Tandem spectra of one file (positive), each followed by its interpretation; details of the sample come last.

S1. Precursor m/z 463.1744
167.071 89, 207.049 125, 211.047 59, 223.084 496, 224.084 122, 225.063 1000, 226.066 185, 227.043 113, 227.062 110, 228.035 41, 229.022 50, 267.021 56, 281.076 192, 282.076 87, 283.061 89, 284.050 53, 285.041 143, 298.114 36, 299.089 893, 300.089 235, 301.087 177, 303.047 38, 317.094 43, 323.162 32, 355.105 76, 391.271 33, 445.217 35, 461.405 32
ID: Likely metal adduct ion. RT 11.7 min.

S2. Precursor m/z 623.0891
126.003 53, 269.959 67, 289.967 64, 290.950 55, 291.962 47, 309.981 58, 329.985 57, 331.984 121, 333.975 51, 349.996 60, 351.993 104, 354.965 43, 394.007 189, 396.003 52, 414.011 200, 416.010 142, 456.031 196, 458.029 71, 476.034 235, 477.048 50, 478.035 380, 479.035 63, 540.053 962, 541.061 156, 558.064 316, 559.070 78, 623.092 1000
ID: Candidate ion formulas, none certain: C26H23O18+ (score 0.35, explains 97%); C18H29N2O18P2+ (score 0.10, explains 100%). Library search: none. RT 12.2 min.

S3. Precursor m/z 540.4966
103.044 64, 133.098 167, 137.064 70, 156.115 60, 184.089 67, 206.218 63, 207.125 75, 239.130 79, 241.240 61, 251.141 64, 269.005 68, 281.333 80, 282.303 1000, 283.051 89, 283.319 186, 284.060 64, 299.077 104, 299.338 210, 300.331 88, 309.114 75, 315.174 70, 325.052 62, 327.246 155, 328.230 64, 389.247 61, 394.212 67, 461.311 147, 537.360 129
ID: Best ion formula, uncertain: C33H66NO4+. A better scan would help confirm this. Some main peaks are unassigned, so the spectrum may be mixed. RT 12.4 min.

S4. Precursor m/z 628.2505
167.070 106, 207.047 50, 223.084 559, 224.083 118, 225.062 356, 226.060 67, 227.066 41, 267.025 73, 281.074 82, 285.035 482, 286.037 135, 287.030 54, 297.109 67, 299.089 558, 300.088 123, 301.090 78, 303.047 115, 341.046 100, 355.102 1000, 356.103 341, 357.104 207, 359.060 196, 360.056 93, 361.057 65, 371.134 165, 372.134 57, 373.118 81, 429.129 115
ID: Likely siloxane background ion. A better scan would help confirm this. RT 12.4 min.

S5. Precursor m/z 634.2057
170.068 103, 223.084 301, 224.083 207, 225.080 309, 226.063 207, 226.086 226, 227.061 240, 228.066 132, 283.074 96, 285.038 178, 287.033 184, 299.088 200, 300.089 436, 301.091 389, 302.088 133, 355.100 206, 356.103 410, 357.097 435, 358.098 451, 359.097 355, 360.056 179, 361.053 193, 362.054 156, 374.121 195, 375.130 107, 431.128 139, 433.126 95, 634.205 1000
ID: Precursor loses C8H13NO5 to 431.128. Candidate ion formulas, none certain: C37H32NO9+ (score 0.10, explains 96%). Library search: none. RT 12.4 min.

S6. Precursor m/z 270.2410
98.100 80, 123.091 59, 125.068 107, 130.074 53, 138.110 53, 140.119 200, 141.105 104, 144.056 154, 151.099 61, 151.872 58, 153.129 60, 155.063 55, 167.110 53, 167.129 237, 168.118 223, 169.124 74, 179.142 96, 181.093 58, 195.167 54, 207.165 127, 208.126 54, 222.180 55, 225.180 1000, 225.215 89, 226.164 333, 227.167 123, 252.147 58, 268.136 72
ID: Best ion formula, uncertain: C16H32NO2+. A better scan would help confirm this. Some main peaks are unassigned, so the spectrum may be mixed. RT 12.5 min.

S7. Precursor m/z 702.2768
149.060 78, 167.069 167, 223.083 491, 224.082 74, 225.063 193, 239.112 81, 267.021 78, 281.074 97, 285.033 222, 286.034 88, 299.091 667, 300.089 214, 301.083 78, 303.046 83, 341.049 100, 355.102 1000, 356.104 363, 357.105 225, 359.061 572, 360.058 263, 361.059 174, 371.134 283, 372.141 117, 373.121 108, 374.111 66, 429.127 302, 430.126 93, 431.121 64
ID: Likely siloxane background ion. A better scan would help confirm this. RT 12.9 min.

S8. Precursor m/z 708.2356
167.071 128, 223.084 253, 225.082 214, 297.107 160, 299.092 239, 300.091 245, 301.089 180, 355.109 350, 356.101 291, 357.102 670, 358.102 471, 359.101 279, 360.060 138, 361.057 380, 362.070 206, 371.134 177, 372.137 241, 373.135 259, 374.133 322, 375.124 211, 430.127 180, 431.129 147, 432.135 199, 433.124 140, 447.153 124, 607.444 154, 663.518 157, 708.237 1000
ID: Candidate ion formulas, none certain: C29H42NO19+ (score 0.14, explains 100%). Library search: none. RT 12.9 min.

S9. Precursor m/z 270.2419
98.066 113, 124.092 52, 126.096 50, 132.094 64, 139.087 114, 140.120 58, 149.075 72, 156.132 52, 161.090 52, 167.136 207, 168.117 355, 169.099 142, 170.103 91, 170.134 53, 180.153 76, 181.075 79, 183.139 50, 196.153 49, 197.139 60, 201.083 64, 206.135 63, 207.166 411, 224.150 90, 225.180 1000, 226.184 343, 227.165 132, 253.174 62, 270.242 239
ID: Best ion formula, uncertain: C16H32NO2+. A better scan would help confirm this. Some main peaks are unassigned, so the spectrum may be mixed. RT 13.0 min.

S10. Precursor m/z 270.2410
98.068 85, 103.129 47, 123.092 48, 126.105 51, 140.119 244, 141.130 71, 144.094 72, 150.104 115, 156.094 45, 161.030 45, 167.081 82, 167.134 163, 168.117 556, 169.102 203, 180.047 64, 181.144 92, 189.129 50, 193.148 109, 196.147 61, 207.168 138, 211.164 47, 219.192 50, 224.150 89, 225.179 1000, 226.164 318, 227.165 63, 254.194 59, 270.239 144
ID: Best ion formula, uncertain: C16H32NO2+. A better scan would help confirm this. Some main peaks are unassigned, so the spectrum may be mixed. RT 13.6 min.

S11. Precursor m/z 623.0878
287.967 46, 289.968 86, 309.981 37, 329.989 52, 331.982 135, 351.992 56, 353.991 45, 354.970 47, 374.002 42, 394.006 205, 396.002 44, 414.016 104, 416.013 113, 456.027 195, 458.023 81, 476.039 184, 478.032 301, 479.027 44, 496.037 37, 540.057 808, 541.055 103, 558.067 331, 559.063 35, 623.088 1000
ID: Candidate ion formulas, none certain: C18H29N2O18P2+ (score 0.09, explains 100%). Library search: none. RT 14.3 min.

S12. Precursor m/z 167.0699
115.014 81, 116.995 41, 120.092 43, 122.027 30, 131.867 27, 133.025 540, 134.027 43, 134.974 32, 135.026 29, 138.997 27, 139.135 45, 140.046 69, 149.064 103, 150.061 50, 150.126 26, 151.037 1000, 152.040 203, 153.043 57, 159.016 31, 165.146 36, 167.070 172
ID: Best ion formula, uncertain: C9H11O3+. Some main peaks are unassigned, so the spectrum may be mixed. RT 18.3 min.

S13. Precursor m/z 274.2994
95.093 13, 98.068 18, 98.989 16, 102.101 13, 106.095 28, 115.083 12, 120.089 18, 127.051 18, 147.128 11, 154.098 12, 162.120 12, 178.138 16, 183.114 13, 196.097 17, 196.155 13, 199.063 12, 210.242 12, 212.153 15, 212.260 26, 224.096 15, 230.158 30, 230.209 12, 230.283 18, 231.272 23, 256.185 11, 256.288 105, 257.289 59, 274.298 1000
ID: Precursor loses H2O to 256.288. No formula scored well. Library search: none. RT 18.5 min.

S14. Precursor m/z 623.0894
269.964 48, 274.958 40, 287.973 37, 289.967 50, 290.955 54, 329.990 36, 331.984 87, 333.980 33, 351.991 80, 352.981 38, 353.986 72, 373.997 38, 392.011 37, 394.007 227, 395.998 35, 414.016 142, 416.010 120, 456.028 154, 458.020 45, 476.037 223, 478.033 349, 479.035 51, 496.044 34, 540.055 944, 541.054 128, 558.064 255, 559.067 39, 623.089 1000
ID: Candidate ion formulas, none certain: C18H29N2O18P2+ (score 0.20, explains 100%). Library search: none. RT 19.2 min.

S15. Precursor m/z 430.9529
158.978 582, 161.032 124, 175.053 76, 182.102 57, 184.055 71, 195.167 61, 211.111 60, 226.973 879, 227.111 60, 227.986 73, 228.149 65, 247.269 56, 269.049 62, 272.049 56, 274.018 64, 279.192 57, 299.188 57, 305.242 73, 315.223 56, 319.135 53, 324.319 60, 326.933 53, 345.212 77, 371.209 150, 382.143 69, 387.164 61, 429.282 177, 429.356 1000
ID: Likely inorganic or metal-containing ion. A better scan would help confirm this. RT 20.1 min.

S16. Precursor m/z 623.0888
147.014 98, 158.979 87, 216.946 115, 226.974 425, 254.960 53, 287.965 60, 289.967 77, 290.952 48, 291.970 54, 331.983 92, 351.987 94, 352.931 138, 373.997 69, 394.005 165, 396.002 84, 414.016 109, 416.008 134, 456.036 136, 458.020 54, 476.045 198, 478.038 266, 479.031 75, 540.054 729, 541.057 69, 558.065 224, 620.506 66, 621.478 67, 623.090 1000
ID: Candidate ion formulas, none certain: C18H29N2O18P2+ (score 0.13, explains 100%). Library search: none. RT 20.2 min.

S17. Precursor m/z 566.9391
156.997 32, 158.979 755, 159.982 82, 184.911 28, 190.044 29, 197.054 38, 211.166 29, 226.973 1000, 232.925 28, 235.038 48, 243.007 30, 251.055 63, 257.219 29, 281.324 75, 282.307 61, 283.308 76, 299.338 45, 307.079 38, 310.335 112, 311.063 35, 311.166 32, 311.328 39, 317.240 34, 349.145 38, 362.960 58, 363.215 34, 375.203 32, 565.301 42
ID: Likely inorganic or metal-containing ion. RT 20.2 min.

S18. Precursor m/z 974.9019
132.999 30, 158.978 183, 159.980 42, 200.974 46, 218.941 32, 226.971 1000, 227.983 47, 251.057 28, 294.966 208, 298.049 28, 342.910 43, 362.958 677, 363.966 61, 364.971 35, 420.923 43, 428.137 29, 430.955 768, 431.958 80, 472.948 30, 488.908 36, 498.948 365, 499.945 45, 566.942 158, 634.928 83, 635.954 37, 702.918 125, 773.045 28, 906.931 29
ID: Best ion formula, uncertain: C62H120NO6+. A better scan would help confirm this. Some main peaks are unassigned, so the spectrum may be mixed. RT 20.3 min.

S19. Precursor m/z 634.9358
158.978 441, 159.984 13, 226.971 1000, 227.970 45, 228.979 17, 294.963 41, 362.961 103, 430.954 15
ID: Likely inorganic or metal-containing ion. RT 20.3 min.

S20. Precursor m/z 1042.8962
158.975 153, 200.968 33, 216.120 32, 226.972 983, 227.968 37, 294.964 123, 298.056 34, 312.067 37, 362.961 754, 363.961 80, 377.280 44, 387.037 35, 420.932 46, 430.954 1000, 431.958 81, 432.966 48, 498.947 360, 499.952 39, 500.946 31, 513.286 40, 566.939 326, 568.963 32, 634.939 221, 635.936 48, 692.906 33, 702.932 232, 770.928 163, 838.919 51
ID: Best ion formula, uncertain: C63H121NNaO8+. Another ion of the same compound would help confirm this. Some main peaks are unassigned, so the spectrum may be mixed. RT 20.3 min.

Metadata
Species named by the depositors: Colostethus panamansis
Mass spectrometer: maXis
Medium: R2A broth
Extract: ethyl acetate
Setting: dorsal skin
Title: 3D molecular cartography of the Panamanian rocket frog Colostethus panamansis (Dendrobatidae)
